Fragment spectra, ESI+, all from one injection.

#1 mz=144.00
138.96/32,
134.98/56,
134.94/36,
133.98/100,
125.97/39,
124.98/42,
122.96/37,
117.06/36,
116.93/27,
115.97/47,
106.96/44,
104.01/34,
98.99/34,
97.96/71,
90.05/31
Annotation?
Reads as inorganic or metal-containing ion. Elutes at 1.1 min.

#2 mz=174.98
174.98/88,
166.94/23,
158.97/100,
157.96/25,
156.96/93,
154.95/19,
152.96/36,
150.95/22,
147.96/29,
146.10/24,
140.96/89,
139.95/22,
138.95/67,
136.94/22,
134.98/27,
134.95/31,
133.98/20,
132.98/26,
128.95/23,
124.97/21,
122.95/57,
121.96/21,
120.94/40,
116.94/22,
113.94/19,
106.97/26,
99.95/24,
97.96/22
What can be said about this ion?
Reads as inorganic or metal-containing ion. Elutes at 1.1 min.

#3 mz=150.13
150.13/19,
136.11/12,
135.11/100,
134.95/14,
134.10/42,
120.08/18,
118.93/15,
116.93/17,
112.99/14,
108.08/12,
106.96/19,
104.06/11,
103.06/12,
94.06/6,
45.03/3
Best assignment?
Ion formula probably C10H16N+. A better scan would help confirm this. Elutes at 1.1 min.

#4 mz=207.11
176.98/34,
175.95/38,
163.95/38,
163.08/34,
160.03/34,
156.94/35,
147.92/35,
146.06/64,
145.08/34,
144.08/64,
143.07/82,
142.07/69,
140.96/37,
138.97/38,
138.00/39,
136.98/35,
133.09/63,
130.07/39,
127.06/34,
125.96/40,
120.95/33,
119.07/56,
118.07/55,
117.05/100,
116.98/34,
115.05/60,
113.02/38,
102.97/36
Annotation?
Composition C11H15N2O2+; not identified further. Elutes at 1.2 min.

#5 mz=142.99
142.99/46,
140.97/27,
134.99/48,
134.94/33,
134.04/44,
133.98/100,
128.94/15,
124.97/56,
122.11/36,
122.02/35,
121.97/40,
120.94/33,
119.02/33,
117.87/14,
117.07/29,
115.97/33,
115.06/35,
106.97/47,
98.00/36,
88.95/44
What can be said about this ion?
Reads as inorganic or metal-containing ion. Elutes at 1.2 min.

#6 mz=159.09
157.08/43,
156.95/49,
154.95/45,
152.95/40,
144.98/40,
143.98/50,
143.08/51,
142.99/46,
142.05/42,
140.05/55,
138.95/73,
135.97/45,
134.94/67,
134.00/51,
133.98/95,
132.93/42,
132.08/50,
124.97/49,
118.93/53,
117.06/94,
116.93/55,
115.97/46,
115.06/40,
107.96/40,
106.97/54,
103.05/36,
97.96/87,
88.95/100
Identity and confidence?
Ion formula probably C10H11N2+. This spectrum alone may not be enough to confirm it. Elutes at 1.3 min.

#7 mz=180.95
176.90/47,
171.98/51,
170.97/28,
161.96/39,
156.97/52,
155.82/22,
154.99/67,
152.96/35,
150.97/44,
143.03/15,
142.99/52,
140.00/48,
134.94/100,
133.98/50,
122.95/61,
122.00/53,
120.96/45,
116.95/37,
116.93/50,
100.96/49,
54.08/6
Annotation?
Reads as inorganic or metal-containing ion. Elutes at 1.4 min.

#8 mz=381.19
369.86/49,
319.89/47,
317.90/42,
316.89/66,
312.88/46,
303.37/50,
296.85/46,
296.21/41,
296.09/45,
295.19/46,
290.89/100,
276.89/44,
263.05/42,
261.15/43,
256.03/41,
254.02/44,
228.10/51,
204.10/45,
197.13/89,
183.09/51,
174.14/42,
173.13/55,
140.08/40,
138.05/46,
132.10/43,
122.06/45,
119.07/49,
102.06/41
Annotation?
Ion formula probably C15H29N2O9+. This spectrum alone may not be enough to confirm it. Elutes at 1.5 min.

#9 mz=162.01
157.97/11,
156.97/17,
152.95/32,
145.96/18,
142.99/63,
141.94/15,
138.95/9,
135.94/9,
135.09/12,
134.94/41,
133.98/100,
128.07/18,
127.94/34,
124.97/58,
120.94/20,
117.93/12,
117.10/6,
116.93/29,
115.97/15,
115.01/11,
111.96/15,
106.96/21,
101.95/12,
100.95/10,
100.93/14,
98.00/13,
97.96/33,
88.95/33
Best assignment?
Reads as inorganic or metal-containing ion. Elutes at 1.7 min.

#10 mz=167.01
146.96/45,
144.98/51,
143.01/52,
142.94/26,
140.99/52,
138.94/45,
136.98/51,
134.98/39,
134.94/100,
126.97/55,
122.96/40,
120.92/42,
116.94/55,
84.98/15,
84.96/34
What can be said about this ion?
Reads as inorganic or metal-containing ion. Elutes at 2.1 min.

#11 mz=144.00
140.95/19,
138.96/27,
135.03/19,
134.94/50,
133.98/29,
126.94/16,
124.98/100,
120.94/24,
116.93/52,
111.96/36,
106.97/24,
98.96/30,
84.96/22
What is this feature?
Reads as inorganic or metal-containing ion. Elutes at 2.1 min.

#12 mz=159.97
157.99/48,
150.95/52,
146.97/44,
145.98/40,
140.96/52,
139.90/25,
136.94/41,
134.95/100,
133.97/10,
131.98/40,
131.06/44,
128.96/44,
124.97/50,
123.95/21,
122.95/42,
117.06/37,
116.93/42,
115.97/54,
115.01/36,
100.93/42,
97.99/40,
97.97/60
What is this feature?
Reads as inorganic or metal-containing ion. Elutes at 2.2 min.

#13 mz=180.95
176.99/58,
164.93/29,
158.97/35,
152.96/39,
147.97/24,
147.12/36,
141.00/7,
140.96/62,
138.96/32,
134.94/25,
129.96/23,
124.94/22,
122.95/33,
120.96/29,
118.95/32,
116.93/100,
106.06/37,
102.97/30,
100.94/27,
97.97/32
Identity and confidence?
Reads as inorganic or metal-containing ion. Elutes at 2.5 min.

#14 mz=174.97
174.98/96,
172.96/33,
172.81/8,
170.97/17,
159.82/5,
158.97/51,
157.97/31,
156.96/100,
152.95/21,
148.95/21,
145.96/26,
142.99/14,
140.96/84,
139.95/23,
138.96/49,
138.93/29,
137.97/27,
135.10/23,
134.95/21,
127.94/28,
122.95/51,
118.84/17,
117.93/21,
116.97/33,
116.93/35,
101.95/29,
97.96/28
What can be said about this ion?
Reads as inorganic or metal-containing ion. Elutes at 2.5 min.

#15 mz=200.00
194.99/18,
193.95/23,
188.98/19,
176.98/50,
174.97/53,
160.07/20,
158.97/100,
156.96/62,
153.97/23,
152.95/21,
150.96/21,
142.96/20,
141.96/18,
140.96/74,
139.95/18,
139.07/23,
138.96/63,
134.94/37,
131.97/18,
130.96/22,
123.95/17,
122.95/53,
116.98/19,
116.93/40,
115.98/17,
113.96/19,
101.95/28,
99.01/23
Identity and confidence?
Reads as inorganic or metal-containing ion. Elutes at 2.6 min.

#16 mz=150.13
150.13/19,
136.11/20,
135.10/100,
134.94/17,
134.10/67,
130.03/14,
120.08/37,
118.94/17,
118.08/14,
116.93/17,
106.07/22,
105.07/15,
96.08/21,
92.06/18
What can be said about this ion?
Ion formula probably C10H16N+. Elutes at 2.6 min.

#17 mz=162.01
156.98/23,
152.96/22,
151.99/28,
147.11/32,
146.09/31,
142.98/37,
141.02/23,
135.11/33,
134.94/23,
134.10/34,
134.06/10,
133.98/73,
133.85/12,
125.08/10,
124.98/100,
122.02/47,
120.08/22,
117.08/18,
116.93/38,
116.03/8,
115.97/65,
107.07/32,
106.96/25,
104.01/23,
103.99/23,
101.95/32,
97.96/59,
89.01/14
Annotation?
Reads as inorganic or metal-containing ion. A better scan would help confirm this. Elutes at 3.6 min.

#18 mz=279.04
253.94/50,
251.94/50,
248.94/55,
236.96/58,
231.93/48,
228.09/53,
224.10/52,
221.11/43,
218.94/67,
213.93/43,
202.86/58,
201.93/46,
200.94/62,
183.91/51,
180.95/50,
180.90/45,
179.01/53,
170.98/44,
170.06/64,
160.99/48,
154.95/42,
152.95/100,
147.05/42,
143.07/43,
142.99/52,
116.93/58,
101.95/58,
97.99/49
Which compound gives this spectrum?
Reads as inorganic or metal-containing ion. Elutes at 4.3 min.

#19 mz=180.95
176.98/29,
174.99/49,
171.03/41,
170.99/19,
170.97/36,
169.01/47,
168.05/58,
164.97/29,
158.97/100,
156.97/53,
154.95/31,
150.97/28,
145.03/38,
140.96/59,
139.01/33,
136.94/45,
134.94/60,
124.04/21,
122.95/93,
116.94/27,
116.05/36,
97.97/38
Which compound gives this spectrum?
Reads as inorganic or metal-containing ion. Elutes at 4.4 min.

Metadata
Sample origin: Homo sapiens
MS platform: maXis
Material: sputum
Method: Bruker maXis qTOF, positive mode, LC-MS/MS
Extract: ethyl acetate then methanol
Clinical group: cystic fibrosis
Dataset: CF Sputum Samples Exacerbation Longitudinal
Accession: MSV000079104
